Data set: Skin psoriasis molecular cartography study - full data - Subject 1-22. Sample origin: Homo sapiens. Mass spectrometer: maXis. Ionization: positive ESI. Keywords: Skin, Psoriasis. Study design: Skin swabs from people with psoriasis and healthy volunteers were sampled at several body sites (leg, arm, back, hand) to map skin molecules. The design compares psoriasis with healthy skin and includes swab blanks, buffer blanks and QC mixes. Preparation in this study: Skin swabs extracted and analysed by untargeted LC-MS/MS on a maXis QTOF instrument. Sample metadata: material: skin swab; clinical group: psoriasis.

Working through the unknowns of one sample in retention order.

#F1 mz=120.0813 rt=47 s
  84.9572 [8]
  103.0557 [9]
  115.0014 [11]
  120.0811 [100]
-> Ion formula probably C8H10N+. A better scan would help confirm this.

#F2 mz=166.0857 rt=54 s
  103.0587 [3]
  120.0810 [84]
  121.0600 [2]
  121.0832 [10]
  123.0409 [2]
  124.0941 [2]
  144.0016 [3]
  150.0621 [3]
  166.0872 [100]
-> C9H12NO2+; most likely C9H11NO2 as [M+H]+. No structure assigned. A better scan would help confirm this.
Fragment ions: m/z 120.0810 C8H10N+; m/z 166.0872 C9H12NO2+ (precursor)
Candidates, with the chance of each: Cinnamic acid, O=C(O)C=Cc1ccccc1 as [M+NH4]+: 0.15; Phenylalanine, NC(Cc1ccccc1)C(=O)O as [M+H]+: 0.07; other: 0.78

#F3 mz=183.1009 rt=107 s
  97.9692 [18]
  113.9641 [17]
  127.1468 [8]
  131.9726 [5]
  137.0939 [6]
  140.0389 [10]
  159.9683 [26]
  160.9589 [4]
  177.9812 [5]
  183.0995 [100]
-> Reads as inorganic or metal-containing ion.

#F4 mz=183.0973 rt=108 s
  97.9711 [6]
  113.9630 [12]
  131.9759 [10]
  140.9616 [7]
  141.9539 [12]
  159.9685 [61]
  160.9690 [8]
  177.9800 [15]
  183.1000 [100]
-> Reads as inorganic or metal-containing ion.

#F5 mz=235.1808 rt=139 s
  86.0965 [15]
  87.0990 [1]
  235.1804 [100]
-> C14H23N2O+; most likely C14H22N2O as [M+H]+. No structure assigned.
Fragment ions: m/z 86.0965 C5H12N+; m/z 235.1804 C14H23N2O+ (precursor)

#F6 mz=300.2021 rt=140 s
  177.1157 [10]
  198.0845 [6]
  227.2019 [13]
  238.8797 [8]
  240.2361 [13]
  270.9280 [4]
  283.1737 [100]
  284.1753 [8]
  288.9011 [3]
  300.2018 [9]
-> Ion formula probably C12H30NO7+. This ion alone may not settle the call.
Fragment ions: m/z 283.1737 C12H27O7+; m/z 300.2018 C12H30NO7+ (precursor)

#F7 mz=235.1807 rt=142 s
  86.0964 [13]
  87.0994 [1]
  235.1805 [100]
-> C14H23N2O+; most likely C14H22N2O as [M+H]+. No structure assigned.
Fragment ions: m/z 86.0964 C5H12N+; m/z 235.1805 C14H23N2O+ (precursor)

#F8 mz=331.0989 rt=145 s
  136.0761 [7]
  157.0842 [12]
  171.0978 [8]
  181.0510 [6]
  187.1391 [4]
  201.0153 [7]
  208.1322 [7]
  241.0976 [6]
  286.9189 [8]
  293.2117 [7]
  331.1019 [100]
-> Ion formula C12H20NaO9+; adduct and structure open. This ion alone may not settle the call.

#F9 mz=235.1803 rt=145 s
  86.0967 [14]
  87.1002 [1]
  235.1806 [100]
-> C14H23N2O+; most likely C14H22N2O as [M+H]+. No structure assigned.
Fragment ions: m/z 86.0967 C5H12N+; m/z 235.1806 C14H23N2O+ (precursor)

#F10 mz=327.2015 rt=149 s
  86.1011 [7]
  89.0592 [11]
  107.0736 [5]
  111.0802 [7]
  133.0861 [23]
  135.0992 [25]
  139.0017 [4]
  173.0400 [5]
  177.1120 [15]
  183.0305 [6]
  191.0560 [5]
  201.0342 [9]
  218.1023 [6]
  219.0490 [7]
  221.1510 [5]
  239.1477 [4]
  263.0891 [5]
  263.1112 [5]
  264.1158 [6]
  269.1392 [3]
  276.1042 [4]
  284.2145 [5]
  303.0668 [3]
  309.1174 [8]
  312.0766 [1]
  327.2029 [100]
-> Ion formula probably C14H31O8+.

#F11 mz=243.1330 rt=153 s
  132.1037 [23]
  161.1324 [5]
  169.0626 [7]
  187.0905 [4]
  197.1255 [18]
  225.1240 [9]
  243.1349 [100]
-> Ion formula probably C11H19N2O4+. A better scan would help confirm this.

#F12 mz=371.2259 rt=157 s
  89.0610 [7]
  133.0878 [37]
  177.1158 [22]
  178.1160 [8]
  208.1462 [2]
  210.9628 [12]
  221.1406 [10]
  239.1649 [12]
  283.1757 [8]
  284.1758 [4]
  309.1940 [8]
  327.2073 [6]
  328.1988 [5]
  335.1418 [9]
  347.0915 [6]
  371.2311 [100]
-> Ion formula C16H35O9+; adduct and structure open. A better scan would help confirm this.

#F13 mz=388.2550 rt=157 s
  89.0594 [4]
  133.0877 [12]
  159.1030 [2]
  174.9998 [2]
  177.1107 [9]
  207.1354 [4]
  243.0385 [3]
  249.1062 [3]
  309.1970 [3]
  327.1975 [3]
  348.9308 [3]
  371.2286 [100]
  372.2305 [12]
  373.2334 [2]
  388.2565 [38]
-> [M+NH4]+ of C16H34O9, probably Octaethylene glycol, OCCOCCOCCOCCOCCOCCOCCOCCO. Likely class: Organooxygen compounds. A better scan would help confirm this.
Fragment ions: m/z 371.2286 C16H35O9+; m/z 388.2565 C16H38NO9+ (precursor)
Candidates for C16H34O9 [M+NH4]+, with the chance of each: Octaethylene glycol, OCCOCCOCCOCCOCCOCCOCCOCCO: 0.85; other: 0.15

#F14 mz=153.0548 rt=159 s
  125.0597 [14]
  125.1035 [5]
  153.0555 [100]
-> C8H9O3+; most likely C8H8O3 as [M+H]+. No structure assigned. A better scan would help confirm this.
Fragment ions: m/z 125.0597 C7H9O2+; m/z 153.0555 C8H9O3+ (precursor)
Candidates for C8H8O3 [M+H]+, with the chance of each: 3-(2-methylidene-5-oxofuran-3-yl)propanal, C=C1OC(=O)C=C1CCC=O: 0.11; 4-ethylcyclohex-4-ene-1,2,3-trione, CCC1=CCC(=O)C(=O)C1=O: 0.05; 2-Hydroxy-5-methoxybenzaldehyde, COc1ccc(O)c(C=O)c1: 0.03; other: 0.81

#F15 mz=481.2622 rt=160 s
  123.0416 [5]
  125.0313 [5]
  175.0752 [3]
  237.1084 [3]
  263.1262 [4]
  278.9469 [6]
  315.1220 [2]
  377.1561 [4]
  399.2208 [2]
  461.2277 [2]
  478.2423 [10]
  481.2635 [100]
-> Ion formula probably C20H42NaO11+. This ion alone may not settle the call.
